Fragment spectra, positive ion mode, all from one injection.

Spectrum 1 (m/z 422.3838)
50-100%: [405.356 [C23H49O5+ (NH3 lost)]]
20-50%: [195.121 [C8H19O5+],406.360]
5-20%: [89.059,111.115 [C8H15+],133.087,152.107 [C9H14NO+],177.113]
0-5%: [107.070,134.094,141.160,151.101,171.136,241.177,339.185,378.245,406.425,407.365]
Interpretation: [M+NH4]+ of C23H48O5; a weak lead is 2-[2-[2-(2-pentadecoxyethoxy)ethoxy]ethoxy]ethanol, CCCCCCCCCCCCCCCOCCOCCOCCOCCO or something close to it. Class: Organooxygen compounds. RT 478 s.
Candidates for C23H48O5 [M+NH4]+, with the chance of each: 62% 2-[2-[2-(2-pentadecoxyethoxy)ethoxy]ethoxy]ethanol, CCCCCCCCCCCCCCCOCCOCCOCCOCCO; 38% not listed

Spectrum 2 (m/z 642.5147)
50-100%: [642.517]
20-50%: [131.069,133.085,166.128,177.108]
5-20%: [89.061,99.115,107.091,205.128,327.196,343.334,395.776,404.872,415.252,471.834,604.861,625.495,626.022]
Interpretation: Tentative composition C33H72NO10+. Much of the strong signal is not assigned to this ion. RT 468 s.

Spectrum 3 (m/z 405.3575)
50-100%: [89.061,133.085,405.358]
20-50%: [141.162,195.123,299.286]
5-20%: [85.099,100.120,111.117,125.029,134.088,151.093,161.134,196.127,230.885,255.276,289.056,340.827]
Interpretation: Tentative composition C23H49O5+. RT 477 s.

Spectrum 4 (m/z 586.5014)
50-100%: [568.491 [C34H66NO5+ (H2O lost)]]
20-50%: [280.264 [C18H34NO+],312.254 [C18H34NO3+],550.479 [C34H64NO4+ (2 H2O lost)],569.498]
5-20%: [95.085 [C7H11+],109.102 [C8H13+],151.145,177.120,225.226,262.250,263.240,266.250,280.222,284.258 [C17H34NO2+],313.243,326.280,532.480]
Interpretation: Tentative composition C34H68NO6+. RT 484 s.

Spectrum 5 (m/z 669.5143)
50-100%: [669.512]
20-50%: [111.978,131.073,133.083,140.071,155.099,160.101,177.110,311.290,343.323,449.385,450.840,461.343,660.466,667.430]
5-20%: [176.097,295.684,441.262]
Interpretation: Tentative composition C35H73O11+. Another ion of the same compound would help confirm this. Much of the strong signal is not assigned to this ion. RT 469 s.

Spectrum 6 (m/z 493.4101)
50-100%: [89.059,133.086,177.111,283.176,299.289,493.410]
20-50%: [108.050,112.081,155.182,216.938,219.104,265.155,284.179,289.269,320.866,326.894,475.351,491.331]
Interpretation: Tentative composition C27H57O7+. Much of the strong signal is not assigned to this ion. RT 475 s.

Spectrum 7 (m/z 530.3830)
50-100%: [453.337 [C30H45O3+ (C2H7NO2 lost)],495.349 [C32H47O4+ (H2O + NH3 lost)],513.358 [C32H49O5+ (NH3 lost)]]
20-50%: [95.041,119.091,163.148 [C12H19+],189.163 [C14H21+],191.178 [C14H23+],203.179 [C15H23+],223.773,231.136 [C15H19O2+],263.161,285.243 [C17H33O3+],376.310,393.319,435.323 [C30H43O2+ (C2H9NO3 lost)],454.342,514.352 [C31H48NO5+ (CH4 lost)]]
Interpretation: Tentative composition C32H52NO5+. RT 472 s.

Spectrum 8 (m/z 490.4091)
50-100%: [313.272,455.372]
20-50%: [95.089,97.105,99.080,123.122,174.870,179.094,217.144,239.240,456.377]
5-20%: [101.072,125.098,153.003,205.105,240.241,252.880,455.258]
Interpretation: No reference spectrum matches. Formula candidates: C27H56NO6+ (44% of fragment height). Neutral losses: H2O + NH3 to 455.372. RT 486 s.

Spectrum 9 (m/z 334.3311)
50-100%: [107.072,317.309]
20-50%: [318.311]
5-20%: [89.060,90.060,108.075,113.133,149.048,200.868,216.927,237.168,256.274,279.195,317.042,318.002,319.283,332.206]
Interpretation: Tentative composition C19H44NO3+. A better scan would help confirm this. RT 479 s.

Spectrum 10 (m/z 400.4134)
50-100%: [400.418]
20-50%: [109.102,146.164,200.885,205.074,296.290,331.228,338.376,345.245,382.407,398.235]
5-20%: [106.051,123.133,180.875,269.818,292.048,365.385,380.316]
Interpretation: Tentative composition C25H54NO2+. A better scan would help confirm this. Much of the strong signal is not assigned to this ion. RT 487 s.

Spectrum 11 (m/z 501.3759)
50-100%: [227.129 [C12H19O4+],245.137 [C12H21O5+],313.272 [C19H37O3+],483.369 [C28H51O6+ (H2O lost)]]
20-50%: [125.096 [C8H13O+],189.111 [C9H17O4+],239.233,246.141,314.276]
5-20%: [111.077,118.086,141.127 [C9H17O+],164.939,171.101 [C9H15O3+],228.142,249.135 [C11H21O6+],484.376,485.388]
Interpretation: Tentative composition C28H53O7+. Another ion of the same compound would help confirm this. RT 481 s.

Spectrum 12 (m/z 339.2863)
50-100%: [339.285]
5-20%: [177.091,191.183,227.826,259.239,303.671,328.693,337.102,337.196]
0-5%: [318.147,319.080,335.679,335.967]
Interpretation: Composition C19H40NaO3+; not identified further. Another ion of the same compound would help confirm this. RT 480 s.

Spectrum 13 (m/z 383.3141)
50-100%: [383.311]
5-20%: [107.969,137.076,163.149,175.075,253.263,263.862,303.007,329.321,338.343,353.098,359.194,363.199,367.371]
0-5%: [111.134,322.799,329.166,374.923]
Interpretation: Tentative composition C21H44NaO4+. Another ion of the same compound would help confirm this. RT 476 s.

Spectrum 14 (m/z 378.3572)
50-100%: [151.097 [C6H15O4+],361.331 [C21H45O4+ (NH3 lost)],362.337]
20-50%: [89.060]
5-20%: [101.089,107.073,133.086,150.903,152.098,153.062,153.106,211.243,273.287,302.246,311.274,317.308,363.328,372.790]
Interpretation: Ion C21H48NO4+, likely [M+NH4]+ of C21H44O4; structure open. A better scan would help confirm this. RT 477 s.
Candidates for C21H44O4 [M+NH4]+, with the chance of each: 30% 2-[2-(2-pentadecoxyethoxy)ethoxy]ethanol, CCCCCCCCCCCCCCCOCCOCCOCCO; 70% not listed

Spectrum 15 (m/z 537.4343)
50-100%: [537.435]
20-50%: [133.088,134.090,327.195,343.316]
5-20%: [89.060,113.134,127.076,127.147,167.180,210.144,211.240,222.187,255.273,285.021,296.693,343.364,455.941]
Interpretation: Composition C29H61O8+; not identified further. A better scan would help confirm this. Much of the strong signal is not assigned to this ion. RT 474 s.

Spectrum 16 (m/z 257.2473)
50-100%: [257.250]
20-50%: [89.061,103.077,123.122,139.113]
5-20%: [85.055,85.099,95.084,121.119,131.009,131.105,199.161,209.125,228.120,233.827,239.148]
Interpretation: [M+H]+ of C16H32O2; a weak lead is Ethyl myristate, CCCCCCCCCCCCCC(=O)OCC or something close to it. RT 473 s.

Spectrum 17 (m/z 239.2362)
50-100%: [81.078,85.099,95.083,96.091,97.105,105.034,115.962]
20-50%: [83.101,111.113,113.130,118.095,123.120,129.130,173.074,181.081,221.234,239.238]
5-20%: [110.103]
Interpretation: Composition C16H31O+; not identified further. A better scan would help confirm this. Much of the strong signal is not assigned to this ion. RT 472 s.

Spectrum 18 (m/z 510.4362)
50-100%: [493.409 [C27H57O7+ (NH3 lost)],510.438 [C27H60NO7+ precursor]]
20-50%: [89.061,133.086,177.111,283.175 [C12H27O7+],494.413]
5-20%: [134.089,178.117,195.122 [C8H19O5+],211.249,227.121,231.175 [C16H23O+],240.153,284.177,287.183,299.290,495.411]
Interpretation: Tentative composition C27H60NO7+. Another ion of the same compound would help confirm this. RT 473 s.

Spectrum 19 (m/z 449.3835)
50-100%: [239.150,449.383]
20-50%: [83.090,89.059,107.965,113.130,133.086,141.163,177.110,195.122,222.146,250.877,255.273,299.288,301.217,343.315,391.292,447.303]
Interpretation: Ion C25H53O6+, likely [M+H]+ of C25H52O6; structure open. Much of the strong signal is not assigned to this ion. RT 476 s.

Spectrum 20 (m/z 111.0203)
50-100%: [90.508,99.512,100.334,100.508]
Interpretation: Tentative composition C2H8O3P+. A better scan would help confirm this. Much of the strong signal is not assigned to this ion. RT 485 s.

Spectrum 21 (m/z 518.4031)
50-100%: [245.137 [C12H21O5+],313.274 [C19H37O3+],314.281]
20-50%: [125.096 [C8H13O+],171.100 [C9H15O3+],227.130,441.359 [C26H49O5+ (C2H7NO2 lost)],483.366 [C28H51O6+ (H2O + NH3 lost)]]
5-20%: [109.102 [C8H13+],177.067,209.067 [C7H13O7+],216.915,239.235 [C16H31O+],246.143,313.012,331.286 [C19H39O4+],401.312,516.386]
Interpretation: Composition C28H56NO7+; not identified further. Class: Glycerolipids. A better scan would help confirm this. RT 480 s.

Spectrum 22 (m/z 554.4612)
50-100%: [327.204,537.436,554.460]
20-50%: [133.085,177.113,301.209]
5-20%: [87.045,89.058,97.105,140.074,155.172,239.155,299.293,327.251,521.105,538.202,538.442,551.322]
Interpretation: Composition C29H64NO8+; not identified further. A better scan would help confirm this. RT 471 s.

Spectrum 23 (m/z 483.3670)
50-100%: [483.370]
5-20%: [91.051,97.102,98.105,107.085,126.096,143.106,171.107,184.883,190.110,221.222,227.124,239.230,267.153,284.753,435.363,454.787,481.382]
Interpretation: Tentative composition C28H51O6+. Possibly formed in the source. RT 483 s.

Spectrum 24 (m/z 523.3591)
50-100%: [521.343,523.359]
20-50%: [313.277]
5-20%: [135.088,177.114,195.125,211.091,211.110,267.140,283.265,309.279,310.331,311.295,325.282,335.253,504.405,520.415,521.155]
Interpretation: Composition C28H52NaO7+; not identified further. Another ion of the same compound would help confirm this. RT 480 s.

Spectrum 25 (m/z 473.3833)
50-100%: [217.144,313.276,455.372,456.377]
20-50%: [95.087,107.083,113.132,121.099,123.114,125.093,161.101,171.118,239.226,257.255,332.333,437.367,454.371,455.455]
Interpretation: Tentative composition C27H53O6+. RT 486 s.

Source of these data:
Sample origin: Homo sapiens
Acquired on: maXis
Sample metadata: method: C18 positive ESI, maXis Q-TOF; clinical group: healthy; time: week 5.5; material: skin swab, Foot; treatment: common beauty products applied
Title: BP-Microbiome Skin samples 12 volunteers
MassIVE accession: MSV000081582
